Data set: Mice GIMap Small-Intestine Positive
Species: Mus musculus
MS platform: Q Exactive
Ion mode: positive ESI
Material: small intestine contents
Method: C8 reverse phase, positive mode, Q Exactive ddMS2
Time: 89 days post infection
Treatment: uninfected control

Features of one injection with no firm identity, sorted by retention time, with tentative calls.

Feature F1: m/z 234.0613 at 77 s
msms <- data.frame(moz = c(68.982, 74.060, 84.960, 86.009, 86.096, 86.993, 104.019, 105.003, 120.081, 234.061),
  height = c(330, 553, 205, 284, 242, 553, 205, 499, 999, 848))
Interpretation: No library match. No confident formula. By mass alone: 74.060 C3H8NO+.

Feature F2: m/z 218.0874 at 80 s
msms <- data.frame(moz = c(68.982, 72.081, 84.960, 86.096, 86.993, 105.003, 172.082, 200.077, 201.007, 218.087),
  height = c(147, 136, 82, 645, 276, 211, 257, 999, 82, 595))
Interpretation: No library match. No confident formula. Mass differences fit H2O to 200.077, CH2O2 to 172.082.

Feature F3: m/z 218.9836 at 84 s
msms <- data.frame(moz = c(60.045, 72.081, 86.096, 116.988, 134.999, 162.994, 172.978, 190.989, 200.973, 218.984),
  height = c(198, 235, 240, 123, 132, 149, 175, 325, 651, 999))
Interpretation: Tentative composition C7H4N2NaO3S+. This spectrum alone may not be enough to confirm it.
Peaks: m/z 134.999 C4H4N2NaS+ (C3O3 lost); m/z 162.994 C5H4N2NaOS+ (C2O2 lost); m/z 190.989 C6H4N2NaO2S+ (CO lost); m/z 218.984 precursor

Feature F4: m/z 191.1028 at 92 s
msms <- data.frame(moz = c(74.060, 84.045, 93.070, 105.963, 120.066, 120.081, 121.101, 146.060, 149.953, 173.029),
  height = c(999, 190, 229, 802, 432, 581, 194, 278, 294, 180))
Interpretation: C7H15N2O4+; most likely C7H14N2O4 as [M+H]+. No structure assigned.

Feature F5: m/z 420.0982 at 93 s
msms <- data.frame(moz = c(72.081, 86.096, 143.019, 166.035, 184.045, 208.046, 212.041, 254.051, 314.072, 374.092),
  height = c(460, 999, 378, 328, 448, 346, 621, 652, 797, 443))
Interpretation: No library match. Formula candidates: C21H18F3NO3P+ (score 0.89, explains 96%). Under C21H18F3NO3P+: fragment formulas: 86.096 C5H12N+, 72.081 C4H10N+. Mass differences fit CH2O2 to 374.092.

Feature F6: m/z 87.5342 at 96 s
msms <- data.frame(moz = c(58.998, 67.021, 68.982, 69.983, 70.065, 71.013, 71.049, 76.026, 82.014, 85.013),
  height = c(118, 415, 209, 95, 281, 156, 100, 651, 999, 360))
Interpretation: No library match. No confident formula.

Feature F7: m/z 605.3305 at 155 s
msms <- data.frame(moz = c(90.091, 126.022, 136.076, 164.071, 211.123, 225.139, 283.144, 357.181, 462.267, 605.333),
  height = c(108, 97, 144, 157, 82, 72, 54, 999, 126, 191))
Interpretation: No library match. No confident formula. By mass alone: 136.076 C8H10NO+, 90.091 C4H12NO+.

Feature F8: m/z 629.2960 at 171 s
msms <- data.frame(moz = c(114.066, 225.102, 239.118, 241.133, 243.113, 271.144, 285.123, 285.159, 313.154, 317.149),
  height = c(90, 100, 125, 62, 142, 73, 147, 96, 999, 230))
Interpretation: Tentative composition C35H41N4O7+. Likely class: Tetrapyrroles and derivatives.
Peaks: m/z 114.066 C4H8N3O+; m/z 225.102 C14H13N2O+; m/z 239.118 C15H15N2O+; m/z 241.133 C15H17N2O+; m/z 243.113 C14H15N2O2+; m/z 271.144 C16H19N2O2+; m/z 285.123 C16H17N2O3+; m/z 285.159 C17H21N2O2+; m/z 313.154 C18H21N2O3+; m/z 317.149 C17H21N2O4+

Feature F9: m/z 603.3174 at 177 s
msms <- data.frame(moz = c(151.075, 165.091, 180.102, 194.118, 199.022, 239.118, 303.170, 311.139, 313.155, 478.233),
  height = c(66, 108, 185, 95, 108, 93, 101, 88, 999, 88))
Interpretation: Tentative composition C34H43N4O6+.
Peaks: m/z 151.075 C9H11O2+; m/z 165.091 C10H13O2+; m/z 180.102 C10H14NO2+; m/z 194.118 C11H16NO2+; m/z 199.022 C6H5N3O5+•; m/z 239.118 C15H15N2O+; m/z 303.170 C17H23N2O3+; m/z 311.139 C18H19N2O3+; m/z 313.155 C18H21N2O3+; m/z 478.233 C27H32N3O5+

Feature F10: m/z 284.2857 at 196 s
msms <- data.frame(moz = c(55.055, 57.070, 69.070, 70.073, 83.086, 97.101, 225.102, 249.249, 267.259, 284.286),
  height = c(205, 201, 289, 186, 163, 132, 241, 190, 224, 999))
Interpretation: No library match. No confident formula. Mass differences fit NH3 to 267.259, H2O + NH3 to 249.249. By mass alone: 83.086 C6H11+, 69.070 C5H9+, 57.070 C4H9+, 55.055 C4H7+.

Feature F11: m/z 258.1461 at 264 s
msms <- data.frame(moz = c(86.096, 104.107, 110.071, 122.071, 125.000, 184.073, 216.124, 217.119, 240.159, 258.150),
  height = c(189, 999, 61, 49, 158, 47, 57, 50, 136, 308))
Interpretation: Tentative composition C12H16N7+. This ion alone may not settle the call.

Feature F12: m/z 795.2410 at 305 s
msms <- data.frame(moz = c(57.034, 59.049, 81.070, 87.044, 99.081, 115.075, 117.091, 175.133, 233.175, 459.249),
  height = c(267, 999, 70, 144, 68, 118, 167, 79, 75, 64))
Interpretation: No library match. No confident formula. By mass alone: 117.091 C6H13O2+, 115.075 C6H11O2+, 99.081 C6H11O+, 87.044 C4H7O2+, 81.070 C6H9+, 59.049 C3H7O+, 57.034 C3H5O+.

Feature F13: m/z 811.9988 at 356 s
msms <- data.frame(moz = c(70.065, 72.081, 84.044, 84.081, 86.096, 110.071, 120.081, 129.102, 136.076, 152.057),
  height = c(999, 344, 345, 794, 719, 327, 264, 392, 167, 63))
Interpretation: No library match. No confident formula. By mass alone: 136.076 C8H10NO+, 129.102 C6H13N2O+, 120.081 C8H10N+, 110.071 C5H8N3+, 86.096 C5H12N+, 84.081 C5H10N+, 84.044 C4H6NO+, 72.081 C4H10N+, 70.065 C4H8N+.

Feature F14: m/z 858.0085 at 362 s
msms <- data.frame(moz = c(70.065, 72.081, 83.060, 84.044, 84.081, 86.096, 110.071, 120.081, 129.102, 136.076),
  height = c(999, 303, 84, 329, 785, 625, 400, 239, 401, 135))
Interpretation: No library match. No confident formula. By mass alone: 136.076 C8H10NO+, 129.102 C6H13N2O+, 120.081 C8H10N+, 110.071 C5H8N3+, 86.096 C5H12N+, 84.081 C5H10N+, 84.044 C4H6NO+, 83.060 C4H7N2+, 72.081 C4H10N+, 70.065 C4H8N+.

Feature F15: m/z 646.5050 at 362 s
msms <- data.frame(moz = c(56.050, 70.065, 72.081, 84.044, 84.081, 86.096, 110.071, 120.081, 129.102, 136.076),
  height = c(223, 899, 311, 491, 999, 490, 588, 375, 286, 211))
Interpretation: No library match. No confident formula. By mass alone: 136.076 C8H10NO+, 129.102 C6H13N2O+, 120.081 C8H10N+, 110.071 C5H8N3+, 86.096 C5H12N+, 84.081 C5H10N+, 84.044 C4H6NO+, 72.081 C4H10N+, 70.065 C4H8N+, 56.050 C3H6N+.

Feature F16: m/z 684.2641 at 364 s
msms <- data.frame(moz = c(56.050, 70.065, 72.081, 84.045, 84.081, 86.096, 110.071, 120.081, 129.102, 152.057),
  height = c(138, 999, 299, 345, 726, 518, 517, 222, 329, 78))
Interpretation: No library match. No confident formula. By mass alone: 129.102 C6H13N2O+, 120.081 C8H10N+, 110.071 C5H8N3+, 86.096 C5H12N+, 84.081 C5H10N+, 84.045 C4H6NO+, 72.081 C4H10N+, 70.065 C4H8N+, 56.050 C3H6N+.

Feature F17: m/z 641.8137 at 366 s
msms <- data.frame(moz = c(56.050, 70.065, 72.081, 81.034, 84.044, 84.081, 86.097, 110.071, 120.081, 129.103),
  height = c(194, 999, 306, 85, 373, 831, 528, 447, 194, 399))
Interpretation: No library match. No confident formula. By mass alone: 129.103 C6H13N2O+, 120.081 C8H10N+, 110.071 C5H8N3+, 86.097 C5H12N+, 84.081 C5H10N+, 84.044 C4H6NO+, 81.034 C5H5O+, 72.081 C4H10N+, 70.065 C4H8N+, 56.050 C3H6N+.

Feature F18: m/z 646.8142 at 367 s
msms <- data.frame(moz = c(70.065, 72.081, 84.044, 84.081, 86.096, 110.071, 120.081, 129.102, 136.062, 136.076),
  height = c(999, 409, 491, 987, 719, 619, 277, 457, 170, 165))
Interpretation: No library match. No confident formula. By mass alone: 136.076 C8H10NO+, 136.062 C5H6N5+, 129.102 C6H13N2O+, 120.081 C8H10N+, 110.071 C5H8N3+, 86.096 C5H12N+, 84.081 C5H10N+, 84.044 C4H6NO+, 72.081 C4H10N+, 70.065 C4H8N+.

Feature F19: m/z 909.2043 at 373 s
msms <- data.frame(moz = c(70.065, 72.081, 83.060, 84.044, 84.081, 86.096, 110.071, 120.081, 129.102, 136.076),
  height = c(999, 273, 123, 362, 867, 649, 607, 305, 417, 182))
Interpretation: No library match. No confident formula. By mass alone: 136.076 C8H10NO+, 129.102 C6H13N2O+, 120.081 C8H10N+, 110.071 C5H8N3+, 86.096 C5H12N+, 84.081 C5H10N+, 84.044 C4H6NO+, 83.060 C4H7N2+, 72.081 C4H10N+, 70.065 C4H8N+.

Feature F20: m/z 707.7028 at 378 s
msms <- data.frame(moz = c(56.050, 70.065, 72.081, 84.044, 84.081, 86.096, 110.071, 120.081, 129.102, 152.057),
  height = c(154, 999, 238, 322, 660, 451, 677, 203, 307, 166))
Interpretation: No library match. No confident formula. By mass alone: 129.102 C6H13N2O+, 120.081 C8H10N+, 110.071 C5H8N3+, 86.096 C5H12N+, 84.081 C5H10N+, 84.044 C4H6NO+, 72.081 C4H10N+, 70.065 C4H8N+, 56.050 C3H6N+.

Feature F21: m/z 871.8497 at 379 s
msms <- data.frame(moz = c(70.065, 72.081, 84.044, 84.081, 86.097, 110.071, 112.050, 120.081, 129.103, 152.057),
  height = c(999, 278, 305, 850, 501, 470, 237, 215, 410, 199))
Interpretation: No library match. No confident formula. By mass alone: 129.103 C6H13N2O+, 120.081 C8H10N+, 112.050 C4H6N3O+, 110.071 C5H8N3+, 86.097 C5H12N+, 84.081 C5H10N+, 84.044 C4H6NO+, 72.081 C4H10N+, 70.065 C4H8N+.
